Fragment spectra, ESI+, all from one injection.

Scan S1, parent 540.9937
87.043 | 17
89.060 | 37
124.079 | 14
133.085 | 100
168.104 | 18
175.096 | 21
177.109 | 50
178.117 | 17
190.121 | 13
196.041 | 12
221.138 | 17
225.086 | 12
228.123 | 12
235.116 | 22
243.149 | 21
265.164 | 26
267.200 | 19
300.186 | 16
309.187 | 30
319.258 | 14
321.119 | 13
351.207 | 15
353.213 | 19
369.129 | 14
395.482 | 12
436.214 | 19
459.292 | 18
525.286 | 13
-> Fragments with one fitting formula: 89.060 C4H9O2+, 87.043 C4H7O2+. Often a marker: 89.060 (polyethylene glycol unit); isomers are possible. Retention 3.8 min.

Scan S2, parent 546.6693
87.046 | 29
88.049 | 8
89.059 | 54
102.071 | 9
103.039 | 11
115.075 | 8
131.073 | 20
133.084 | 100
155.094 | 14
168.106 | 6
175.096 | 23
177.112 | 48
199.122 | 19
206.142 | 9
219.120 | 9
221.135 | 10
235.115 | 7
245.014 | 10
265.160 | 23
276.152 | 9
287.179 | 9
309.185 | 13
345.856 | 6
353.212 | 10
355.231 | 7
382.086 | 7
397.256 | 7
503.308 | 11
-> Fragments with one fitting formula: 89.059 C4H9O2+. Often a marker: 89.059 (polyethylene glycol unit); isomers are possible. Retention 3.9 min.

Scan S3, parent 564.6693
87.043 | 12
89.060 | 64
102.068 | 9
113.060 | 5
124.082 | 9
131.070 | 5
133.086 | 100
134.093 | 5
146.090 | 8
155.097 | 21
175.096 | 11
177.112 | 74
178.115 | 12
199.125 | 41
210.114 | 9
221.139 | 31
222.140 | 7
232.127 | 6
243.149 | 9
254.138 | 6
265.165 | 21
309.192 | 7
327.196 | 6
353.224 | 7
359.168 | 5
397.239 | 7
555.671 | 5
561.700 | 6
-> Fragments with one fitting formula: 89.060 C4H9O2+, 87.043 C4H7O2+. Often a marker: 89.060 (polyethylene glycol unit); isomers are possible. Retention 3.9 min.

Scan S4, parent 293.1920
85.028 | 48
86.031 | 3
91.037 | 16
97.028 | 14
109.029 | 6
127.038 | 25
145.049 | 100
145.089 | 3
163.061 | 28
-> [M+H]+ of C14H28O6; a weak lead is Octyl beta-D-glucopyranoside, CCCCCCCCOC1OC(CO)C(O)C(O)C1O or something close to it. Likely class: Fatty Acyls. Confidence 0.54. Retention 3.9 min.
Annotated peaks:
85.028 = C4H5O2+
91.037 = C3H7O3+
97.028 = C5H5O2+
109.029 = C6H5O2+
127.038 = C6H7O3+
145.049 = C6H9O4+
163.061 = C6H11O5+

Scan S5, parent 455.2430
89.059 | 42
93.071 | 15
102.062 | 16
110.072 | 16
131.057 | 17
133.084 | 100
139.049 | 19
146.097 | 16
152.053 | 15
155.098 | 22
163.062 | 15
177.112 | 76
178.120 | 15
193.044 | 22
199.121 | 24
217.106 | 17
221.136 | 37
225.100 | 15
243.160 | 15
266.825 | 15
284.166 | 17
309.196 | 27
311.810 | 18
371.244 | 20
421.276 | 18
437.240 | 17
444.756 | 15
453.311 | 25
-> Fragments with one fitting formula: 93.071 C7H9+, 89.059 C4H9O2+. Often a marker: 89.059 (polyethylene glycol unit); isomers are possible. Retention 3.9 min.

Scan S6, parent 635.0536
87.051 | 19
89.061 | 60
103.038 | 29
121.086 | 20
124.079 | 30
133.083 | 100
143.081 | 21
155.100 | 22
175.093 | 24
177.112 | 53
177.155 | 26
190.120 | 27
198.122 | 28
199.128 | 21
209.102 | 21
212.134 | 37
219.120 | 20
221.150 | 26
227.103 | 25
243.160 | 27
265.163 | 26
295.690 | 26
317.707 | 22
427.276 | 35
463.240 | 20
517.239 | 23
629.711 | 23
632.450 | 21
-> Fragments with one fitting formula: 121.086 C5H13O3+, 103.038 C4H7O3+, 89.061 C4H9O2+. Often a marker: 89.061 (polyethylene glycol unit); isomers are possible. Retention 4.0 min.

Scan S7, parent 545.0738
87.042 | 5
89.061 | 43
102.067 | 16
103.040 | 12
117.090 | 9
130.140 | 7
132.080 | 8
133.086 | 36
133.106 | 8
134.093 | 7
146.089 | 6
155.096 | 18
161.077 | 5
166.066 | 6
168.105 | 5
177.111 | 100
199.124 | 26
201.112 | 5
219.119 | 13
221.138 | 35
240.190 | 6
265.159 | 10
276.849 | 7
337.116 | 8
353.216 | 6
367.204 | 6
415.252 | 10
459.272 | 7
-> Fragments with one fitting formula: 89.061 C4H9O2+, 87.042 C4H7O2+. Often a marker: 89.061 (polyethylene glycol unit); isomers are possible. Retention 4.1 min.

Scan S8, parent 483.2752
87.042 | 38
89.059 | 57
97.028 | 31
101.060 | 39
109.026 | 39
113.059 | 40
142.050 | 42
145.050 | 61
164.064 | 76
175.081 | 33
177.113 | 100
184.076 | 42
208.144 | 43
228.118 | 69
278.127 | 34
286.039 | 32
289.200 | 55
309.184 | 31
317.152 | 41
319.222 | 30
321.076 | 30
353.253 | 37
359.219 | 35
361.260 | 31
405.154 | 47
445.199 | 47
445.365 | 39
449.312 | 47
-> Fragments with one fitting formula: 89.059 C4H9O2+, 87.042 C4H7O2+. Often a marker: 89.059 (polyethylene glycol unit); isomers are possible. Retention 4.3 min.

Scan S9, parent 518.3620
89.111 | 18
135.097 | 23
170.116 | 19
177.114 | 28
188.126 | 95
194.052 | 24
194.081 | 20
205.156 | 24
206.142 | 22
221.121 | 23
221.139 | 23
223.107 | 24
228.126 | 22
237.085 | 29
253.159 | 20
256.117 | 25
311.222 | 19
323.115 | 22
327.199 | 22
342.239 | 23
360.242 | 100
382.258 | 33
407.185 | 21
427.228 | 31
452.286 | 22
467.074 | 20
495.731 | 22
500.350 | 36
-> Mass differences fit H2O to 500.350. Retention 4.4 min.

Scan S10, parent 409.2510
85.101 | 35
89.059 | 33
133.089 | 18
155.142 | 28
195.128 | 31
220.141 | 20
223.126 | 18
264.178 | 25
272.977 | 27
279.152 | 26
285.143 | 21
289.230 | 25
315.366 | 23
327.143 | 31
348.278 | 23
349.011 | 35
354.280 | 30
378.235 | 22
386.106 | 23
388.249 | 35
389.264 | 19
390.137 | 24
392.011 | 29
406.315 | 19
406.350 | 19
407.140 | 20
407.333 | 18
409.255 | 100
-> Fragments with one fitting formula: 89.059 C4H9O2+, 85.101 C6H13+. Often a marker: 89.059 (polyethylene glycol unit); isomers are possible. Retention 5.0 min.

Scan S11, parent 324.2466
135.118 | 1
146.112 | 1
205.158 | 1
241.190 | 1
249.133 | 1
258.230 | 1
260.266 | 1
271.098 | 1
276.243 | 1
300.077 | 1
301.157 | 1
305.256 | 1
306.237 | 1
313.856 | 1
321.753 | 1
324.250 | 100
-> Tentative composition C17H35NNaO3+. This ion alone may not settle the call. Retention 5.6 min.

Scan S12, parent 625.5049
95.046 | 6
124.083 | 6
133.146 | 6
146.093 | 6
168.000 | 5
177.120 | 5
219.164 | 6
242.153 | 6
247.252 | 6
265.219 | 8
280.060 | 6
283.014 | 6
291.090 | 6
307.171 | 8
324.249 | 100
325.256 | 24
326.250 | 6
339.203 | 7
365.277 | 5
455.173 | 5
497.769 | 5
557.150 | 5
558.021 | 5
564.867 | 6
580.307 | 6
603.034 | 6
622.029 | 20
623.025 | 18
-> Tentative composition C34H70N2NaO6+. This ion alone may not settle the call. Confidence 0.60. Retention 5.6 min.
Annotated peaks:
326.250 = C22H32NO+
365.277 = C19H38N2NaO3+

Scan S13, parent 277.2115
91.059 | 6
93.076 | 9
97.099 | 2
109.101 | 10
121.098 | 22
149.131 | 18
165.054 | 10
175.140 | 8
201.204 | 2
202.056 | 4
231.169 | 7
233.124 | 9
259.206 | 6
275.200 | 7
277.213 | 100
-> Mass differences fit C2H6O to 231.169. Fragments with one fitting formula: 97.099 C7H13+. Retention 5.7 min.

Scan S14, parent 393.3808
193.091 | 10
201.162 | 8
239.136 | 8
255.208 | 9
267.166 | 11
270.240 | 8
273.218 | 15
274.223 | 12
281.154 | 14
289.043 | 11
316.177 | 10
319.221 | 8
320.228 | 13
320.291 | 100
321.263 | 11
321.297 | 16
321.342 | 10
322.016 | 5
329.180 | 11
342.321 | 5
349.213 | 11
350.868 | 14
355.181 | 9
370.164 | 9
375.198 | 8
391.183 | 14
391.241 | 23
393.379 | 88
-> Tentative composition C25H49N2O+. This scan alone may not settle the call. Retention 5.8 min.

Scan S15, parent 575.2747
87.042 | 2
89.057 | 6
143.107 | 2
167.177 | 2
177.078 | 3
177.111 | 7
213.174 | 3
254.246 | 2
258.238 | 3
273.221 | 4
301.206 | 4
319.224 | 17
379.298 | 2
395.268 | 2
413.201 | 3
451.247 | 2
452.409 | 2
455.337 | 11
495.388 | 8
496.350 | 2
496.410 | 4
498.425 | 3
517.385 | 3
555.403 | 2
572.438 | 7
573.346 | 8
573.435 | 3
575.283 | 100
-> Fragments with one fitting formula: 167.177 C12H23+, 87.042 C4H7O2+. Retention 5.9 min.

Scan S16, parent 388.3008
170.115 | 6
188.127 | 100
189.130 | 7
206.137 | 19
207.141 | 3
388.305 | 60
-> Tentative formulas, best first: C21H42NO5+ 0.08. Retention 6.4 min.

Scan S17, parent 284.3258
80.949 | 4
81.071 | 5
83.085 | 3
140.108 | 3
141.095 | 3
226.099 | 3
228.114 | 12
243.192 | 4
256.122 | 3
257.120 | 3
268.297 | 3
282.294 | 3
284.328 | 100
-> Fragments with one fitting formula: 83.085 C6H11+, 81.071 C6H9+. Retention 6.8 min.

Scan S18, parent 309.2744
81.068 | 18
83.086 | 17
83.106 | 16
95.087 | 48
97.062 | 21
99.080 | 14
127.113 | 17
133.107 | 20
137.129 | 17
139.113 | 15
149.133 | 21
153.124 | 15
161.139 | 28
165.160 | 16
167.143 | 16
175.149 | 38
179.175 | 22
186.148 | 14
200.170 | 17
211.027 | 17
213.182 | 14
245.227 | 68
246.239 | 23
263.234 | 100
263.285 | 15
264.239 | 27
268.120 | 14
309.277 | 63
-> Mass differences fit C2H6O to 263.234. Fragments with one fitting formula: 95.087 C7H11+, 83.086 C6H11+. Retention 7.4 min.

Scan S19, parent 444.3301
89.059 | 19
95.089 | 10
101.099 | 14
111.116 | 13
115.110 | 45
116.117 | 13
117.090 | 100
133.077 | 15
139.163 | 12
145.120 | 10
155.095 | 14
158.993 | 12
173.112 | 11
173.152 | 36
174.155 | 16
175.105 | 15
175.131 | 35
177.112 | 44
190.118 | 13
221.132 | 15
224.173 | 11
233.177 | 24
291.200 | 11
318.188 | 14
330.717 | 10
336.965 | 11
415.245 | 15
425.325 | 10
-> Fragments with one fitting formula: 116.117 C5H14N3+, 111.116 C8H15+, 89.059 C4H9O2+. Often a marker: 89.059 (polyethylene glycol unit); isomers are possible. Retention 7.9 min.

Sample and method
Organism: Homo sapiens
MS platform: maXis
Preparation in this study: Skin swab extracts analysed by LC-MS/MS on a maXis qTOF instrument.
Material: skin swab extract
Project: skin swabs
